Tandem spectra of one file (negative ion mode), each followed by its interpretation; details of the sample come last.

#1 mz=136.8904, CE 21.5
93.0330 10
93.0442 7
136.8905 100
Reads as inorganic or metal-containing ion. This scan alone may not settle the call. It comes off at 22.8 min.

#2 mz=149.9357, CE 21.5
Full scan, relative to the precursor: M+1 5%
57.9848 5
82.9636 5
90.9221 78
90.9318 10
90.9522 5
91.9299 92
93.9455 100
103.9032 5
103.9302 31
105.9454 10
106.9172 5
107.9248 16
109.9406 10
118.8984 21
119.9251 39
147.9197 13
Reads as inorganic or metal-containing ion. It comes off at 22.8 min.

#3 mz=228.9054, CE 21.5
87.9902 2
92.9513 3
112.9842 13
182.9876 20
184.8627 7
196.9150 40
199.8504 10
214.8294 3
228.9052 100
Reads as inorganic or metal-containing ion. It comes off at 22.8 min.

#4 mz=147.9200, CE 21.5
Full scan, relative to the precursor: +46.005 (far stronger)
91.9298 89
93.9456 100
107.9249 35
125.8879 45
Reads as inorganic or metal-containing ion. It comes off at 22.8 min.

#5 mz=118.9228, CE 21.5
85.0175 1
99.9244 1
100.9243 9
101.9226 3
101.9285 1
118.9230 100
Reads as inorganic or metal-containing ion. The spectrum may be mixed. It comes off at 22.8 min.

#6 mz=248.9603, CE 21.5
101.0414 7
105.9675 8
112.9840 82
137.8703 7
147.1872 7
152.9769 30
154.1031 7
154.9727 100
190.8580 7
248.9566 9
Reads as inorganic or metal-containing ion. It comes off at 22.8 min.

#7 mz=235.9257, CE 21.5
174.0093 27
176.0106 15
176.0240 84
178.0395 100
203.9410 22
Reads as inorganic or metal-containing ion. This scan alone may not settle the call. The spectrum may be mixed. It comes off at 22.9 min.

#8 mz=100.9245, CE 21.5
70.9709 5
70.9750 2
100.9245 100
Reads as inorganic or metal-containing ion. The spectrum may be mixed. It comes off at 22.9 min.

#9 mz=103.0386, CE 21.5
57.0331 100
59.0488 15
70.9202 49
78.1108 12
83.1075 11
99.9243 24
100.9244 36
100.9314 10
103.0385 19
Precursor loses CH2O2 to 57.0331. No confident formula. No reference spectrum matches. The spectrum may be mixed. It comes off at 22.8 min.

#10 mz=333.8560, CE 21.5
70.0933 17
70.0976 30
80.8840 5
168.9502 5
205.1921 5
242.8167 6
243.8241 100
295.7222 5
Reads as inorganic or metal-containing ion. It comes off at 22.9 min.

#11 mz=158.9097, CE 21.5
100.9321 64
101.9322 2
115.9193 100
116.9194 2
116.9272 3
Reads as inorganic or metal-containing ion. The spectrum may be mixed. It comes off at 22.9 min.

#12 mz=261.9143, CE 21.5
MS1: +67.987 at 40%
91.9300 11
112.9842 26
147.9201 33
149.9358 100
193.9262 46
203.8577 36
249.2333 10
Reads as inorganic or metal-containing ion. It comes off at 22.8 min.

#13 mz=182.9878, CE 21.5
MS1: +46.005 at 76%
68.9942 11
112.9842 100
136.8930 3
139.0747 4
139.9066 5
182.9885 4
Reads as inorganic or metal-containing ion. This scan alone may not settle the call. It comes off at 22.9 min.

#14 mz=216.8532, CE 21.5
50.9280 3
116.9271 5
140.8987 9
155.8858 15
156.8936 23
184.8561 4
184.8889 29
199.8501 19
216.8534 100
Reads as inorganic or metal-containing ion. The spectrum may be mixed. It comes off at 22.8 min.

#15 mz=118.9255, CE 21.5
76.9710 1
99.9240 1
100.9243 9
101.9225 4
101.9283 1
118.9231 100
Reads as inorganic or metal-containing ion. The spectrum may be mixed. It comes off at 22.8 min.

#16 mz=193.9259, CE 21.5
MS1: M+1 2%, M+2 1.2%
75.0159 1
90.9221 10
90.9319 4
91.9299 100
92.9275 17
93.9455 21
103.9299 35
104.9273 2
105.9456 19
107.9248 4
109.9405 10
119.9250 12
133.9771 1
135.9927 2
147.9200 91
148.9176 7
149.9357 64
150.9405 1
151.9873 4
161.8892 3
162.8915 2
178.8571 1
Reads as inorganic or metal-containing ion. It comes off at 22.8 min.

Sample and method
Species: Solanum lycopersicum
Mass spectrometer: Thermo Q Exactive Plus Orbitrap
Strain: Moneymaker
Material: roots
Treatment: hypoxia (48 h waterlogging)
Method: C30 reversed phase, negative mode
Extract: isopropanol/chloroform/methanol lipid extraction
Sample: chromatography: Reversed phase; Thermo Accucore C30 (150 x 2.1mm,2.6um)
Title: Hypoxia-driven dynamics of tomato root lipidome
